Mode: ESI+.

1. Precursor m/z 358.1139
67.0550 ... 11% C5H7+ / 69.0342 ... 10% C4H5O+ / 70.0659 ... 10% / 71.0501 ... 7% C4H7O+ / 73.0292 ... 9% C3H5O2+ / 86.0970 ... 7% / 87.0444 ... 9% C4H7O2+ / 91.0549 ... 39% C7H7+ / 93.0706 ... 12% C7H9+ / 95.0862 ... 13% C7H11+ / 99.0450 ... 8% C5H7O2+ / 105.0702 ... 12% C8H9+ / 107.0497 ... 39% C7H7O+ / 110.0610 ... 9% / 121.0655 ... 27% C8H9O+ / 135.1165 ... 7% / 137.0603 ... 100% C8H9O2+ / 145.0656 ... 9% C10H9O+ / 151.0756 ... 40% C9H11O2+ / 161.0596 ... 16% C10H9O2+ / 163.0750 ... 10% / 167.0703 ... 9% C9H11O3+ / 171.0453 ... 10% C11H7O2+ / 179.0708 ... 9% C10H11O3+ / 217.0867 ... 9% C13H13O3+ / 315.1381 ... 7%
Assignment: Likely formula C15H16O9 ([M+NH4]+, ion C15H20NO9+). A better scan would help confirm this. RT = 9.2 min

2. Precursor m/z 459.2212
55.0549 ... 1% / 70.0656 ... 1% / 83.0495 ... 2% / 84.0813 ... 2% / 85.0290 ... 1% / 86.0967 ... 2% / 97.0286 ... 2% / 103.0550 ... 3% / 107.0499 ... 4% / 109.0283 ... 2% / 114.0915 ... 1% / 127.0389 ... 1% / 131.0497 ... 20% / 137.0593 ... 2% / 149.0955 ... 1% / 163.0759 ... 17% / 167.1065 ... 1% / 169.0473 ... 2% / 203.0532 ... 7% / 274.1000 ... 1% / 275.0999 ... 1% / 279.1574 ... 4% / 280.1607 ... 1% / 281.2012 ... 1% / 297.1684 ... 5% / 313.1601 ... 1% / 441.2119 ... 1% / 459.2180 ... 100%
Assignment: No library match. No formula scored well. Mass differences fit C6H10O5 to 297.1684, C6H12O6 to 279.1574. Small ions: 107.0499 C7H7O+, 103.0550 C8H7+, 97.0286 C5H5O2+, 86.0967 C5H12N+, 85.0290 C4H5O2+, 84.0813 C5H10N+, 83.0495 C5H7O+. RT = 9.2 min

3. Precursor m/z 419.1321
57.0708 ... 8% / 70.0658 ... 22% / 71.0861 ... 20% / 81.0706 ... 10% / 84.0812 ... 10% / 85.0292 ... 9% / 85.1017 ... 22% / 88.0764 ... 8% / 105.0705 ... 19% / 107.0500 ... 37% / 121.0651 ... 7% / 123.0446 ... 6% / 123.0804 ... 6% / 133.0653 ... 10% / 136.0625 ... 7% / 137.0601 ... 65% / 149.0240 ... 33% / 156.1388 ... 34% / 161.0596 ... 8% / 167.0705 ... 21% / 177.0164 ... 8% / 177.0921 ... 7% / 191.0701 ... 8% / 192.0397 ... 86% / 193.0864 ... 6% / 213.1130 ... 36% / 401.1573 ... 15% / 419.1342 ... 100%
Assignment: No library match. Formula candidates: C17H19N6O7+ (91% of fragment height). Small ions: 156.1388 C9H18NO+, 136.0625 C5H6N5+, 133.0653 C9H9O+, 123.0446 C7H7O2+, 121.0651 C8H9O+, 107.0500 C7H7O+, 105.0705 C8H9+, 88.0764 C4H10NO+, 85.1017 C6H13+, 85.0292 C4H5O2+, 84.0812 C5H10N+, 81.0706 C6H9+, 71.0861 C5H11+, 70.0658 C4H8N+. Commonly read as 70.0658 (proline immonium), though other structures fit. RT = 9.1 min

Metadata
Organism: Cyrtopodium glutiniferum
Instrument: Q Exactive Plus
Study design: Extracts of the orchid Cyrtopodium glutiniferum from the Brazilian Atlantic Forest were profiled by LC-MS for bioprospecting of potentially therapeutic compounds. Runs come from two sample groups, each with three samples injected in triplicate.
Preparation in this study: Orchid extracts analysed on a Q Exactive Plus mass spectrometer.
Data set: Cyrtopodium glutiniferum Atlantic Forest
